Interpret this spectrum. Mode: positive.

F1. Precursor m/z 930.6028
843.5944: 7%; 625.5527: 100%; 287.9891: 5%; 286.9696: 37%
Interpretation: Ion formula probably C49H89NO13P+. This scan alone may not settle the call. Retention time: 44.7 min.
Peak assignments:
  287.9891: C9H7NO8P+
  625.5527: C42H73O3+

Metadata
Species: Mus musculus
Instrument: LTQ Orbitrap Velos
Preparation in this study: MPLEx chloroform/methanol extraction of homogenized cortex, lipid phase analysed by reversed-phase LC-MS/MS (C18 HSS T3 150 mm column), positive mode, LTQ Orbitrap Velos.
This injection: treatment: mock (PBS); strain: C57BL/6J; time: 1 days; extract: MPLEx chloroform/methanol, lipid phase; material: brain cortex; method: LC-MS/MS lipidomics, positive mode, C18 150 mm
Study: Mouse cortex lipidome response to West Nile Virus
Keywords: omics, lipidomics, WNV
MassIVE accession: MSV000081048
